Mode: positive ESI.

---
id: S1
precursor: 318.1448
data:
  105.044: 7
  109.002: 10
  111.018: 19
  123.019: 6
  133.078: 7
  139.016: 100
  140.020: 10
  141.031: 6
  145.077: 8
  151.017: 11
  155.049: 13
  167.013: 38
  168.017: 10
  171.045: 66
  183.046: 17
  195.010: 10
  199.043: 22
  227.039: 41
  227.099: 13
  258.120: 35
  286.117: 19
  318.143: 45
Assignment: Ion formula probably C14H21N3NaO4+. Eluted at 17 s.
Peak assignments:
133.078: C8H9N2+
141.031: C8H6NaO+
145.077: C9H9N2+
155.049: C11H7O+
171.045: C11H7O2+
183.046: C12H7O2+
227.099: C8H16N2NaO4+ (loss of C6H5N)
258.120: C12H17N3NaO2+ (loss of C2H4O2)
286.117: C13H17N3NaO3+ (loss of CH4O)
318.143: precursor

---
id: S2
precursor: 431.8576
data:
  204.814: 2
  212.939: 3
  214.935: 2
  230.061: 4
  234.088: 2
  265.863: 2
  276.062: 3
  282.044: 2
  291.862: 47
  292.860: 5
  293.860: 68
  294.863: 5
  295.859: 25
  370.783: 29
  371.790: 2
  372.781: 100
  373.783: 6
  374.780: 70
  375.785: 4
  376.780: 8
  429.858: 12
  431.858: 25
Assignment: Likely inorganic or metal-containing ion. Eluted at 24 s.

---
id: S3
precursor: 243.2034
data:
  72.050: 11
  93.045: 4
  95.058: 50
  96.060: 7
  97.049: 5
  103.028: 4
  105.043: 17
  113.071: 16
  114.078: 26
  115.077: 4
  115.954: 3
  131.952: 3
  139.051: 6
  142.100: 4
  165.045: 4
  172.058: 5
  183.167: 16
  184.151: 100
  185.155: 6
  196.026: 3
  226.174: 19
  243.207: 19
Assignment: Precursor loses NH3 to 226.174. Eluted at 30 s.

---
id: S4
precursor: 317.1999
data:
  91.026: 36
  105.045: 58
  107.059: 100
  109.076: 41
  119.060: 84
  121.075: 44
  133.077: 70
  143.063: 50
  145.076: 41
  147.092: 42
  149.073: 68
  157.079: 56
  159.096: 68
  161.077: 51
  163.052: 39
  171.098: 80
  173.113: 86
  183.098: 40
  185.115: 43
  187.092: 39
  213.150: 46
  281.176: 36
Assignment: Precursor loses 2 H2O to 281.176. Eluted at 33 s.

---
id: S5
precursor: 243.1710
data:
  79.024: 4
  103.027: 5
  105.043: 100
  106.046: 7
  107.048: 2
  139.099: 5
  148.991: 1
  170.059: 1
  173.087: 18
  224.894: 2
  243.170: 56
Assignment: Ranked ion formulas (unconfirmed): C12H23N2O3+ 0.34. Eluted at 75 s.

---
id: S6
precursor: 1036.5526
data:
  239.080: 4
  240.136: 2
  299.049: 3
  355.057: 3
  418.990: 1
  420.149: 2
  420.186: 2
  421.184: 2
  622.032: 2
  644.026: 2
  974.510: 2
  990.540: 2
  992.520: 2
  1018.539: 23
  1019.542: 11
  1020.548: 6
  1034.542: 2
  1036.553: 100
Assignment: Precursor loses H2O to 1018.539, CH2O2 to 990.540. Eluted at 78 s.

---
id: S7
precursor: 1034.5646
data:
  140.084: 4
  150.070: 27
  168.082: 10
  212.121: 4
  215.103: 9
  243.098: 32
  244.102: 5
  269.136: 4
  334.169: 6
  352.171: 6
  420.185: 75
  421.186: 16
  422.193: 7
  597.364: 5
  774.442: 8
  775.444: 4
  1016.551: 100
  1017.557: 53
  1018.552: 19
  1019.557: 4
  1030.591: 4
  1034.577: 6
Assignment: Ion formula probably C52H76N9O13+. Eluted at 101 s.
Peak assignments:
168.082: C12H10N+
1016.551: C52H74N9O12+ (loss of H2O)

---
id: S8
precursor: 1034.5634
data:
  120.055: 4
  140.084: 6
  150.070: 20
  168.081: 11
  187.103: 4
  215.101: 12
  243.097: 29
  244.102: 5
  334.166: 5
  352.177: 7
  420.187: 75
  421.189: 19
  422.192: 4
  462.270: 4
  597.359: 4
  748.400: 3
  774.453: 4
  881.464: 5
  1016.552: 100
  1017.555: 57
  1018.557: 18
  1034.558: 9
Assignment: Ion formula probably C52H76N9O13+. Eluted at 103 s.
Peak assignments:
120.055: C6H6N3+
168.081: C12H10N+
1016.552: C52H74N9O12+ (loss of H2O)
1034.558: precursor

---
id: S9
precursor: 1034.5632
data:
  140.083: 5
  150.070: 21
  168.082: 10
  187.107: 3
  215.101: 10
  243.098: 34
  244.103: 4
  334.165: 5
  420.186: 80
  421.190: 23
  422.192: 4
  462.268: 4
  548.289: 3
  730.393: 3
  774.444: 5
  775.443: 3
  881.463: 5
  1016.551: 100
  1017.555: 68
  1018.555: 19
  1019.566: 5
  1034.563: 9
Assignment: Ion formula probably C52H76N9O13+. Eluted at 107 s.
Peak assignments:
140.083: C6H10N3O+
1016.551: C52H74N9O12+ (loss of H2O)
1034.563: precursor

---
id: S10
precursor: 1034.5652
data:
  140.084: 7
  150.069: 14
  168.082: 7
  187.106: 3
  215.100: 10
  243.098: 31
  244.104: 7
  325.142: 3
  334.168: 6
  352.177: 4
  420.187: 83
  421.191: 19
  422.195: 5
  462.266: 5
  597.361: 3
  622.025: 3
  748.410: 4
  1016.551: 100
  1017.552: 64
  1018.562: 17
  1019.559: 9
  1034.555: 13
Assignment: Ion formula probably C52H76N9O13+. Eluted at 108 s.
Peak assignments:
168.082: C12H10N+
1016.551: C52H74N9O12+ (loss of H2O)
1034.555: precursor

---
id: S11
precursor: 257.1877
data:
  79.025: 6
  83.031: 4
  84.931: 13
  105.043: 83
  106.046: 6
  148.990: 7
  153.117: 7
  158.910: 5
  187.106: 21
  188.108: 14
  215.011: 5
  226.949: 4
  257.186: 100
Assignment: Ranked ion formulas (unconfirmed): C13H25N2O3+ 0.22. Eluted at 111 s.

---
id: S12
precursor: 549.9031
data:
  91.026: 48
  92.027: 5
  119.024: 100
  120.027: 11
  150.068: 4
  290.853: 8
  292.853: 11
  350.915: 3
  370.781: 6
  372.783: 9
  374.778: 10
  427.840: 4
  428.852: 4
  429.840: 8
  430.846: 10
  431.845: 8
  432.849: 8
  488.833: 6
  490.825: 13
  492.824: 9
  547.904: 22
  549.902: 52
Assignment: Likely inorganic or metal-containing ion. Eluted at 132 s.

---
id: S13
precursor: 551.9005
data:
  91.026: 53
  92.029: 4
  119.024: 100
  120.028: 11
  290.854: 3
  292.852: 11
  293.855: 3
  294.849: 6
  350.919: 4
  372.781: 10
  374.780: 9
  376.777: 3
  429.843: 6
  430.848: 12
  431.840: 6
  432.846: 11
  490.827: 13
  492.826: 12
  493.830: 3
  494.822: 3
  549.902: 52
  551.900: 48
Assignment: Likely inorganic or metal-containing ion. Eluted at 136 s.

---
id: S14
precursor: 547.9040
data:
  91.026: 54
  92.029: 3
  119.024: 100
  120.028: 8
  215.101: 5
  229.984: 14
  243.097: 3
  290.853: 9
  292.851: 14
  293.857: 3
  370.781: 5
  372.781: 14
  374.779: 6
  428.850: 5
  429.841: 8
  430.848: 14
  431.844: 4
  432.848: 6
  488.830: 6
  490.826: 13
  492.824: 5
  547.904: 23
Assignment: Likely inorganic or metal-containing ion. Eluted at 136 s.

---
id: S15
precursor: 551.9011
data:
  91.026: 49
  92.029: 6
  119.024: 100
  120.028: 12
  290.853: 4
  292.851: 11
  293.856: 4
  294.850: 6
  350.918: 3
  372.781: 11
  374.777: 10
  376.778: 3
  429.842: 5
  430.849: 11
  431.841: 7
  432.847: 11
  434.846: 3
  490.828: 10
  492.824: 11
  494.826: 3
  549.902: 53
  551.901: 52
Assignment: Likely inorganic or metal-containing ion. Eluted at 138 s.

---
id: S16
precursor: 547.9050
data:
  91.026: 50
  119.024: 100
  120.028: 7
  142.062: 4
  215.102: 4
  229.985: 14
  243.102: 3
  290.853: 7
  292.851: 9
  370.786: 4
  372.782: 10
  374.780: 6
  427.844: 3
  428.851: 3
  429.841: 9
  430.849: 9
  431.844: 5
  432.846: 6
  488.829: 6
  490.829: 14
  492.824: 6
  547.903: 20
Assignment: Likely inorganic or metal-containing ion. Eluted at 138 s.

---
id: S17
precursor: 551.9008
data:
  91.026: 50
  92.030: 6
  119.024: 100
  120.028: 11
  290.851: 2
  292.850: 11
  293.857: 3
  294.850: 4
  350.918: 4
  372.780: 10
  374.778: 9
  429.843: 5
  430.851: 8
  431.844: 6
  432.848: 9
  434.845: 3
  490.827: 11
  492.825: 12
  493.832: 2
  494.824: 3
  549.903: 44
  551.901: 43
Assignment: Likely inorganic or metal-containing ion. Eluted at 139 s.

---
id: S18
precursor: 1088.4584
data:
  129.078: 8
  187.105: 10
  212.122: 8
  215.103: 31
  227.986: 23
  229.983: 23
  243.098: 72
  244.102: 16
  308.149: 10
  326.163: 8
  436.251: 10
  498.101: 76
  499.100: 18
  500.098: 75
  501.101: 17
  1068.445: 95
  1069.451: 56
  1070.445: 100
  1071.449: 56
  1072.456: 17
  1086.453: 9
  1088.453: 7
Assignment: Precursor loses H2O to 1070.445, HF to 1068.445. Eluted at 139 s.

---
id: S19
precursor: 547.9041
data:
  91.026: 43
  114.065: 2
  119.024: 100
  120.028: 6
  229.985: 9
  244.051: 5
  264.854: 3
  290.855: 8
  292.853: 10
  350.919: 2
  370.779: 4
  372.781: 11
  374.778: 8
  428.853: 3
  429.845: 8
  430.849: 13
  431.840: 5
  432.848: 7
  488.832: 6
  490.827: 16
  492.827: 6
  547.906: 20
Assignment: Likely inorganic or metal-containing ion. Eluted at 140 s.

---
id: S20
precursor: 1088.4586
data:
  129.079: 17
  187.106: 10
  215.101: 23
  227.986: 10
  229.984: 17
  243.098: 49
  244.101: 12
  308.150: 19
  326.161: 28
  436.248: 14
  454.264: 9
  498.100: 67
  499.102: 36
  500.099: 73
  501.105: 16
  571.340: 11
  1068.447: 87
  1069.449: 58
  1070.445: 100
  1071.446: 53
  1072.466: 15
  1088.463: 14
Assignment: Precursor loses H2O to 1070.445, HF to 1068.447. Eluted at 141 s.

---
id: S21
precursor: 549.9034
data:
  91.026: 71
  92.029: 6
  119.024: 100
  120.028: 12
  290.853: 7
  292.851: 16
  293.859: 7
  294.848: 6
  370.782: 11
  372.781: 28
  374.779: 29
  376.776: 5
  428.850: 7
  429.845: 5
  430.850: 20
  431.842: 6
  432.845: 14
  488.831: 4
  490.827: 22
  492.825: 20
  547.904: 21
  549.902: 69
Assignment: Likely inorganic or metal-containing ion. Eluted at 168 s.

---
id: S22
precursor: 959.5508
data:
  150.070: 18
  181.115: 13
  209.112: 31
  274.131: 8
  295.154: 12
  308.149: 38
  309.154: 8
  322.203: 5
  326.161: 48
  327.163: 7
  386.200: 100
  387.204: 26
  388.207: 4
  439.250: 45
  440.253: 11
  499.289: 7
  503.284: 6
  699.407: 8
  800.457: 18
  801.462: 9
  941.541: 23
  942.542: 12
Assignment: Ion formula probably C47H75N8O13+. Eluted at 183 s.
Peak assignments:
941.541: C47H73N8O12+ (loss of H2O)

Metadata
Source: Cyanobacteria
Instrument: maXis
Study design: Cyanobacteria crude extracts and solid-phase extraction (SPE) fractions were analysed by LC-MS/MS for molecular networking. The runs include extracts, fractions, pooled QC and methanol blanks, with no designed comparison between conditions.
Sample: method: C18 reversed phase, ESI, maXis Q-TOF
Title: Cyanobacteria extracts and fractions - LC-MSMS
